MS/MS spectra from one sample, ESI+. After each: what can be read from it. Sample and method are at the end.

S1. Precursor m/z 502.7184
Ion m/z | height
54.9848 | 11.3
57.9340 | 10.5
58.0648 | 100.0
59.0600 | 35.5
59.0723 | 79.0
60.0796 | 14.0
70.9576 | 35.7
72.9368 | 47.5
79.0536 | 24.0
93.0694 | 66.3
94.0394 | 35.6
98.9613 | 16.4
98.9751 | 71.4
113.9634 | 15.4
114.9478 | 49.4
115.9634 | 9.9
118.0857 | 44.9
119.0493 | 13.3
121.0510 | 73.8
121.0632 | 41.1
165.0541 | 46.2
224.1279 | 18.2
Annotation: Low-mass fragments fit 59.0600 C2H7N2+, 58.0648 C3H8N+. RT = 1431 s

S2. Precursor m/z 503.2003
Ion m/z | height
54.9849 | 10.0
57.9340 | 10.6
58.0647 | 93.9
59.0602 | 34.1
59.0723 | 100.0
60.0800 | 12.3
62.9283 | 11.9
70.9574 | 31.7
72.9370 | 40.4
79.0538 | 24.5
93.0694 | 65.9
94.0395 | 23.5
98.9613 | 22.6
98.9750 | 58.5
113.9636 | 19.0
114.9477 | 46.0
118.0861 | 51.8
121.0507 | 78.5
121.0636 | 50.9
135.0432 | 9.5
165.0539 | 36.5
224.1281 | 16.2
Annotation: Low-mass fragments fit 118.0861 C5H12NO2+, 79.0538 C6H7+, 59.0602 C2H7N2+, 58.0647 C3H8N+. RT = 1431 s

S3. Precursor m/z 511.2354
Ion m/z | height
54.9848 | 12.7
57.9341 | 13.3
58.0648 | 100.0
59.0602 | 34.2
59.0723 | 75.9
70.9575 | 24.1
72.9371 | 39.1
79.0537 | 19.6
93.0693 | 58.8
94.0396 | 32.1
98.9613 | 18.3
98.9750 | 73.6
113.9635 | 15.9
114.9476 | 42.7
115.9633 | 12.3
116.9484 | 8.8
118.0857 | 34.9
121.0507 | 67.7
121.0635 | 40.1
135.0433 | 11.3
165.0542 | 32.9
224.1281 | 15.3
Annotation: Low-mass fragments fit 59.0602 C2H7N2+, 58.0648 C3H8N+. RT = 1427 s

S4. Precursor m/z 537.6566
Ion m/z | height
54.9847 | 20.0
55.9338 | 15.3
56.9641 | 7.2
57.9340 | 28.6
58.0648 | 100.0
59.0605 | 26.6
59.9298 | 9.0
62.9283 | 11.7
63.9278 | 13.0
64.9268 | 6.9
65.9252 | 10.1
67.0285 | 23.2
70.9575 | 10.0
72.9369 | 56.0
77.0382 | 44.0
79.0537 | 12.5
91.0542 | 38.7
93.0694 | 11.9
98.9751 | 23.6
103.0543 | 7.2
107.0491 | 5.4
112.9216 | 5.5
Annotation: Low-mass fragments fit 107.0491 C7H7O+, 103.0543 C8H7+, 91.0542 C7H7+, 77.0382 C6H5+, 59.0605 C2H7N2+, 58.0648 C3H8N+. Possible markers: 91.0542 (benzyl or tropylium). RT = 1422 s

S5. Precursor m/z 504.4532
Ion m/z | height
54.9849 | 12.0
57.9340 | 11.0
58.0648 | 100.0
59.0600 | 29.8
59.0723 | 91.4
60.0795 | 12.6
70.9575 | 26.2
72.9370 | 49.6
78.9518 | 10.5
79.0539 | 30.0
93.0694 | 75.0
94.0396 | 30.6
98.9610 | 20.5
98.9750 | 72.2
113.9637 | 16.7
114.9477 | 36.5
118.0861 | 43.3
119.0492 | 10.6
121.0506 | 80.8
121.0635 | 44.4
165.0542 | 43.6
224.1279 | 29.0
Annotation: Low-mass fragments fit 118.0861 C5H12NO2+, 94.0396 C4H4N3+, 79.0539 C6H7+, 59.0600 C2H7N2+, 58.0648 C3H8N+. RT = 1432 s

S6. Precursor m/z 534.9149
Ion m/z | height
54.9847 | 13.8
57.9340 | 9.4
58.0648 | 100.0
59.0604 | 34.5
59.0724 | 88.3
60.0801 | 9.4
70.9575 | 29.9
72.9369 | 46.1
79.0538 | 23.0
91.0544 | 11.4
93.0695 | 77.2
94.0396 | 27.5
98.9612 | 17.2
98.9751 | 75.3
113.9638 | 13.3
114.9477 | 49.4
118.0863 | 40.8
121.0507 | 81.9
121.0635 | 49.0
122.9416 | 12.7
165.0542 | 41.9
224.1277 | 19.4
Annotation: Low-mass fragments fit 118.0863 C5H12NO2+, 91.0544 C7H7+, 59.0604 C2H7N2+, 58.0648 C3H8N+. RT = 1434 s

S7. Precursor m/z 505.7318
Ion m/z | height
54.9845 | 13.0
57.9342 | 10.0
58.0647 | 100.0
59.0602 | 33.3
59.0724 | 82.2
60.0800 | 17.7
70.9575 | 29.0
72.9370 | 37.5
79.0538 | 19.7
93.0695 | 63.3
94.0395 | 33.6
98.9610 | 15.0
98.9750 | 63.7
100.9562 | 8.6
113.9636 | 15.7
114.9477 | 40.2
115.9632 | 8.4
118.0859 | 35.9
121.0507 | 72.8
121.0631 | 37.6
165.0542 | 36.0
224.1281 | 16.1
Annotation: Low-mass fragments fit 118.0859 C5H12NO2+, 93.0695 C7H9+, 59.0602 C2H7N2+. RT = 1429 s

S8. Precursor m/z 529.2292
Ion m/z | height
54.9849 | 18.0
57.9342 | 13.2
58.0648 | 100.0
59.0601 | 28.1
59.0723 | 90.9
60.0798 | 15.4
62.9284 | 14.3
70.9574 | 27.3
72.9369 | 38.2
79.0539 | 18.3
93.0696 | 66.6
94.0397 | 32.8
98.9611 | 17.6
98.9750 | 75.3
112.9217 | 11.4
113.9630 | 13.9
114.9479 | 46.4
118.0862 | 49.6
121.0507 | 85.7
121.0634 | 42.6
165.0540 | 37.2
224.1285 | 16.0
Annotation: Low-mass fragments fit 118.0862 C5H12NO2+, 94.0397 C4H4N3+, 93.0696 C7H9+, 79.0539 C6H7+, 59.0601 C2H7N2+, 58.0648 C3H8N+. RT = 1420 s

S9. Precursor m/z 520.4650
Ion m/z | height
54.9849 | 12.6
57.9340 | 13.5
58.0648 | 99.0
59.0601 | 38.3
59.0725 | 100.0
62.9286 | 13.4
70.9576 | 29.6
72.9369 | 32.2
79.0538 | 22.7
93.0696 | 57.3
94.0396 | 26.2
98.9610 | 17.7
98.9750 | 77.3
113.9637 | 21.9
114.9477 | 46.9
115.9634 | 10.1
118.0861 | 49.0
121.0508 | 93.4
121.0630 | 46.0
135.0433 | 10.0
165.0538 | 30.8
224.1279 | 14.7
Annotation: Low-mass fragments fit 118.0861 C5H12NO2+, 94.0396 C4H4N3+, 93.0696 C7H9+, 59.0601 C2H7N2+, 58.0648 C3H8N+. RT = 1422 s

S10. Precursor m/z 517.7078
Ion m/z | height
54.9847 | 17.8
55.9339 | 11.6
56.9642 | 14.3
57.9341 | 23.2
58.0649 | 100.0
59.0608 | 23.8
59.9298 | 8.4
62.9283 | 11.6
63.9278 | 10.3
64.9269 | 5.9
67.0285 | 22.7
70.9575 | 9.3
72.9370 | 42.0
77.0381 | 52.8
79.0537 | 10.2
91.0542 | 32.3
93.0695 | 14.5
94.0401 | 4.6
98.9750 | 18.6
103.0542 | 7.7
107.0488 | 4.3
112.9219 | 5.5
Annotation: Low-mass fragments fit 103.0542 C8H7+, 93.0695 C7H9+, 91.0542 C7H7+, 59.0608 C2H7N2+, 58.0649 C3H8N+. Possible markers: 91.0542 (benzyl or tropylium). RT = 1429 s

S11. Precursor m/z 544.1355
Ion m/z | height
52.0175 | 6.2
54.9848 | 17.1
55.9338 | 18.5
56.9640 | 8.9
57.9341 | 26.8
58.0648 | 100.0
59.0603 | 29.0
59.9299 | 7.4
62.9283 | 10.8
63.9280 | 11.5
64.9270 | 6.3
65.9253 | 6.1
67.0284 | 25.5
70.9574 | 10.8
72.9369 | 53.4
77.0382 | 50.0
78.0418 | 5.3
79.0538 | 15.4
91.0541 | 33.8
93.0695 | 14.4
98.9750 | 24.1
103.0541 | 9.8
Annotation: Low-mass fragments fit 103.0541 C8H7+, 93.0695 C7H9+, 91.0541 C7H7+, 77.0382 C6H5+, 59.0603 C2H7N2+, 58.0648 C3H8N+. Possible markers: 91.0541 (benzyl or tropylium). RT = 1432 s

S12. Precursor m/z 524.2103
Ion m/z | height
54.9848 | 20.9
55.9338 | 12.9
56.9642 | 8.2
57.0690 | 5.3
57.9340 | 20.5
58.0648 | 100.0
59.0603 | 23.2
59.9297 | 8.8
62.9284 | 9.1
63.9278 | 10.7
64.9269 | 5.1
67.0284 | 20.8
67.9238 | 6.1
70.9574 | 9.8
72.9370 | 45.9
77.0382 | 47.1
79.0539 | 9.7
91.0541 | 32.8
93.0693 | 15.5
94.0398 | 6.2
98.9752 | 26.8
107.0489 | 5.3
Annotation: Low-mass fragments fit 107.0489 C7H7O+, 94.0398 C4H4N3+, 91.0541 C7H7+, 79.0539 C6H7+, 77.0382 C6H5+, 59.0603 C2H7N2+, 58.0648 C3H8N+. Possible markers: 91.0541 (benzyl or tropylium). RT = 1425 s

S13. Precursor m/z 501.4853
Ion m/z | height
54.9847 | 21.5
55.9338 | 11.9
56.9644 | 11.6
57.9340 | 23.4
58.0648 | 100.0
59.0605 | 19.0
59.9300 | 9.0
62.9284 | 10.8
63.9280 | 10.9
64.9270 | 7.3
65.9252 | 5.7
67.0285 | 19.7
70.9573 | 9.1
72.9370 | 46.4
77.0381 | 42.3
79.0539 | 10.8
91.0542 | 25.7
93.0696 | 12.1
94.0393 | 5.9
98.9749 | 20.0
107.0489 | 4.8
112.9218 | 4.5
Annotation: Low-mass fragments fit 93.0696 C7H9+, 91.0542 C7H7+, 79.0539 C6H7+, 59.0605 C2H7N2+, 58.0648 C3H8N+. Possible markers: 91.0542 (benzyl or tropylium). RT = 1420 s

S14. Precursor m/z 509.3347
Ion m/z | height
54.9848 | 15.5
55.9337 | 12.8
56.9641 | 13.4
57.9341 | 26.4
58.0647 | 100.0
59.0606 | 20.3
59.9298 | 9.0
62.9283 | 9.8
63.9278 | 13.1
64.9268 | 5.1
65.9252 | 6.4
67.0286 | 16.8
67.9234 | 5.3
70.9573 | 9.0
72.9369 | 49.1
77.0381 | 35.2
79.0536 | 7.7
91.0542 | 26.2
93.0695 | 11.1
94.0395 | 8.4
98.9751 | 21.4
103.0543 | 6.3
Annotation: Low-mass fragments fit 103.0543 C8H7+, 93.0695 C7H9+, 91.0542 C7H7+, 59.0606 C2H7N2+, 58.0647 C3H8N+. Possible markers: 91.0542 (benzyl or tropylium). RT = 1422 s

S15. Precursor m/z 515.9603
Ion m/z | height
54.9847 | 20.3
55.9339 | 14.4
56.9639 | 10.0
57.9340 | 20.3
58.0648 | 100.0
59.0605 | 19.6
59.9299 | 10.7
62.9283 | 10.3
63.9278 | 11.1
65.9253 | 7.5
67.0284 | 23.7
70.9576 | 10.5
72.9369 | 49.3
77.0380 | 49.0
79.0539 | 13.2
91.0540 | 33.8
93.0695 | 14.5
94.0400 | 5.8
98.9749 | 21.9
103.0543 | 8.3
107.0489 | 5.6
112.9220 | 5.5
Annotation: Low-mass fragments fit 107.0489 C7H7O+, 103.0543 C8H7+, 94.0400 C4H4N3+, 93.0695 C7H9+, 91.0540 C7H7+, 79.0539 C6H7+, 59.0605 C2H7N2+, 58.0648 C3H8N+. Possible markers: 91.0540 (benzyl or tropylium). RT = 1431 s

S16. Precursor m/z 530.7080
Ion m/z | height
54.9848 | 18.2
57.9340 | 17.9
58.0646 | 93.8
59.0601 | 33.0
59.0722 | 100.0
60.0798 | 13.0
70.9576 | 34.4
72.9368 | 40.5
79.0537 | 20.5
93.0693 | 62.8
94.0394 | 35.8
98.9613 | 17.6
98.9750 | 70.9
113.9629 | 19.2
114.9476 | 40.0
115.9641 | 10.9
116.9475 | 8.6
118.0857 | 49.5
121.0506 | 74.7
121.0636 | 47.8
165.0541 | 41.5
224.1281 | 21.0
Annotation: Low-mass fragments fit 59.0601 C2H7N2+. RT = 1433 s

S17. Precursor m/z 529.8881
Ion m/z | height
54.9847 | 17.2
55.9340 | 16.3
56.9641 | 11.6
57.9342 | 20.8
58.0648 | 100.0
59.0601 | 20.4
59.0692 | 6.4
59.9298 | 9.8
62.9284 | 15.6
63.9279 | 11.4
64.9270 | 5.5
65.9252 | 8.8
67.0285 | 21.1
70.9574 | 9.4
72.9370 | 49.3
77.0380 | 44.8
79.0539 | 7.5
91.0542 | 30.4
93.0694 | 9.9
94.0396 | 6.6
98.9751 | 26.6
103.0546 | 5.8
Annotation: Low-mass fragments fit 103.0546 C8H7+, 94.0396 C4H4N3+, 91.0542 C7H7+, 79.0539 C6H7+, 59.0601 C2H7N2+, 58.0648 C3H8N+. Possible markers: 91.0542 (benzyl or tropylium). RT = 1421 s

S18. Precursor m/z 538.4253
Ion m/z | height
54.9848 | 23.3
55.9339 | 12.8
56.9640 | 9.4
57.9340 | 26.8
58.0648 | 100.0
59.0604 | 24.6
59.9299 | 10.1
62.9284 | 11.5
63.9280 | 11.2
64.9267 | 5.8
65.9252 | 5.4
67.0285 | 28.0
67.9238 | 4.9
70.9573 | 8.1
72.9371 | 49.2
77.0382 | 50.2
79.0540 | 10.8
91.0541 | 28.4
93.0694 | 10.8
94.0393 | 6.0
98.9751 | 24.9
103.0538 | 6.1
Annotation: Tentative composition C35H56NO3+. Some main peaks are unassigned, so the spectrum may be mixed. RT = 1424 s

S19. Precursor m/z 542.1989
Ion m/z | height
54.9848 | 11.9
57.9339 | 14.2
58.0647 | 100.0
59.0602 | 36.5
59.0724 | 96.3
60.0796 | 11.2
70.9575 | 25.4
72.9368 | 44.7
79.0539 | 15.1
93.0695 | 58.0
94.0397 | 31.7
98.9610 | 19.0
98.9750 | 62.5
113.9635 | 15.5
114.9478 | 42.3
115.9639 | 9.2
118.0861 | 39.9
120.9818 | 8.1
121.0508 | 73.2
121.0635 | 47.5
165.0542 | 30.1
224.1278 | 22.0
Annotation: Low-mass fragments fit 118.0861 C5H12NO2+, 94.0397 C4H4N3+, 93.0695 C7H9+, 79.0539 C6H7+, 59.0602 C2H7N2+, 58.0647 C3H8N+. RT = 1423 s

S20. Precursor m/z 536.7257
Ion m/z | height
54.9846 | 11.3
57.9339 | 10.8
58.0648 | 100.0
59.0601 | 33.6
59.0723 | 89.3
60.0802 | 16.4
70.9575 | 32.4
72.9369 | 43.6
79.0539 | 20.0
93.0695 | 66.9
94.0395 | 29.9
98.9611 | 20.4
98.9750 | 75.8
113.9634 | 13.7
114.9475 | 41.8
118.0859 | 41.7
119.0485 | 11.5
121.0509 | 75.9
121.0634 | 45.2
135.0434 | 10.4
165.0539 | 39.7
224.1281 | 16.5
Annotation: Low-mass fragments fit 118.0859 C5H12NO2+, 93.0695 C7H9+, 79.0539 C6H7+, 59.0601 C2H7N2+, 58.0648 C3H8N+. RT = 1430 s

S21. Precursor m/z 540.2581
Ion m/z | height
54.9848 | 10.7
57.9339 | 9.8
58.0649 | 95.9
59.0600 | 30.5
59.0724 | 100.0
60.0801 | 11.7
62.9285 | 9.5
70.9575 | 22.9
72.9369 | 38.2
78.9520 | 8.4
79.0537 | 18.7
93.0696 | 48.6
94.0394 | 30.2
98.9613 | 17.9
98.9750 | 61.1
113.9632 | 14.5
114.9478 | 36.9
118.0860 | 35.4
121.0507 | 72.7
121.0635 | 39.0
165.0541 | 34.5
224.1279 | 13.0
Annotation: Low-mass fragments fit 118.0860 C5H12NO2+, 93.0696 C7H9+, 59.0600 C2H7N2+, 58.0649 C3H8N+. RT = 1425 s

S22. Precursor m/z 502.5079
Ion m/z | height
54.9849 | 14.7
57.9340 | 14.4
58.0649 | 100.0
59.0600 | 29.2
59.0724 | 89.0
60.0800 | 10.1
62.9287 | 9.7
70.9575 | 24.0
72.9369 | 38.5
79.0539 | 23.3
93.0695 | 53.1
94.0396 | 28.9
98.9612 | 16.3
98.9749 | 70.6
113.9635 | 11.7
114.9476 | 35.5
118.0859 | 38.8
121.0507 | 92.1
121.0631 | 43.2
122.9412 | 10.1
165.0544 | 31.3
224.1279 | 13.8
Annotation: Likely inorganic or metal-containing ion. RT = 1421 s

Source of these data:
Organism listed for the study: Water
Method: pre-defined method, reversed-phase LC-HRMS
Material: drinking water passive sampler extract
